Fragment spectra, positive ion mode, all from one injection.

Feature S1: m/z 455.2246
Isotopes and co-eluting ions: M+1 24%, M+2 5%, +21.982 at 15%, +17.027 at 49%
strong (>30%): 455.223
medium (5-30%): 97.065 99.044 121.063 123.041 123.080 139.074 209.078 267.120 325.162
C21H36NaO9+; most likely C21H36O9 as [M+Na]+. No structure assigned. tR 1.7 min. Energy setting: 32.
Fragment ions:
455.223: C21H36NaO9+ (precursor)
267.120: C12H20NaO5+
209.078: C9H14NaO4+
139.074: C8H11O2+
123.041: C5H8NaO2+
121.063: C6H10NaO+
99.044: C5H7O2+
97.065: C6H9O+

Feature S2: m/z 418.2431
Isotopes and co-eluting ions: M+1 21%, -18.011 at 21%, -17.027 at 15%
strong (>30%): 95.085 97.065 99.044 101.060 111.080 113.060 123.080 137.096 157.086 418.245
Best ion formula, uncertain: C20H36NO8+. tR 1.7 min. Energy setting: 32.
Fragment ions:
418.245: C20H36NO8+ (precursor)
157.086: C8H13O3+
137.096: C9H13O+
113.060: C6H9O2+
111.080: C7H11O+
101.060: C5H9O2+
99.044: C5H7O2+
97.065: C6H9O+
95.085: C7H11+

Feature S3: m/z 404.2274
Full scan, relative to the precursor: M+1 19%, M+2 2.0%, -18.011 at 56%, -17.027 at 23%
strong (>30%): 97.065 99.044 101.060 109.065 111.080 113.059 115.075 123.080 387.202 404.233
Candidate ion formulas, none certain: C19H34NO8+ (score 0.86, explains 100%). If right, neutral C19H30O8, [M+NH4]+. Under C19H34NO8+: assigned ions: 387.202 C19H31O8+, 115.075 C6H11O2+, 113.059 C6H9O2+, 111.080 C7H11O+, 109.065 C7H9O+, 101.060 C5H9O2+, 99.044 C5H7O2+, 97.065 C6H9O+. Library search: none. tR 1.7 min. Energy setting: 32.

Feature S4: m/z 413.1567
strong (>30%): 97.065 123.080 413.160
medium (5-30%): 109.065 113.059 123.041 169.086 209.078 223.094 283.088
Candidate ion formulas, none certain: C21H26NaO7+ (score 0.14, explains 95%). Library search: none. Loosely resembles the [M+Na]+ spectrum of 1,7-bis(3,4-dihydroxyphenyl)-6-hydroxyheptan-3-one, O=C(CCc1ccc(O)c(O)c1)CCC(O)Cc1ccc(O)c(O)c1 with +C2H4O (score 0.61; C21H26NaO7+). The spectrum may be mixed. tR 1.7 min. Energy setting: 32.

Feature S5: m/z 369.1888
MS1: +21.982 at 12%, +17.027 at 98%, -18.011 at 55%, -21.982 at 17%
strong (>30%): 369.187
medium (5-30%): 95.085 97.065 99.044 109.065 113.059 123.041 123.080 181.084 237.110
Small ions: 95.085 C7H11+. Formula: undetermined. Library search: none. tR 1.7 min. Energy setting: 32.

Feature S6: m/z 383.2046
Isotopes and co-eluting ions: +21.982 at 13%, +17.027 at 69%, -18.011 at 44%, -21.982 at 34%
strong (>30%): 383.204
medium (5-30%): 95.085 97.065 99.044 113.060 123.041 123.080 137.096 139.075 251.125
Best ion formula, uncertain: C18H32NaO7+. A better scan would help confirm this. tR 1.7 min. Energy setting: 32.
Fragment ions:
383.204: C18H32NaO7+ (precursor)
251.125: C12H20NaO4+
139.075: C8H11O2+
137.096: C9H13O+
123.041: C5H8NaO2+
113.060: C6H9O2+
99.044: C5H7O2+
97.065: C6H9O+
95.085: C7H11+

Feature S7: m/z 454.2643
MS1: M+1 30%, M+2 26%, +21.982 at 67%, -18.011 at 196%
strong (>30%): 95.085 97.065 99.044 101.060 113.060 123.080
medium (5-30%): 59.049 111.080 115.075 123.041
C20H40NO10+; most likely C20H36O10 as [M+NH4]+. No structure assigned. tR 1.7 min. Energy setting: 32.
Fragment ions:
115.075: C6H11O2+
113.060: C6H9O2+
111.080: C7H11O+
101.060: C5H9O2+
99.044: C5H7O2+
97.065: C6H9O+
95.085: C7H11+
59.049: C3H7O+

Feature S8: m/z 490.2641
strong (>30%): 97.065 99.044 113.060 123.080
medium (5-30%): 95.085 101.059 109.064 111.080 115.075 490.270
Best ion formula, uncertain: C23H40NO10+. The spectrum may be mixed. tR 1.7 min. Energy setting: 32.
Fragment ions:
115.075: C6H11O2+
113.060: C6H9O2+
111.080: C7H11O+
109.064: C7H9O+
101.059: C5H9O2+
99.044: C5H7O2+
97.065: C6H9O+
95.085: C7H11+

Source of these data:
Source: Mus musculus
MS platform: Thermo Q Exactive HF hybrid Orbitrap
Medium: standard chow diet
Material: liver
Title: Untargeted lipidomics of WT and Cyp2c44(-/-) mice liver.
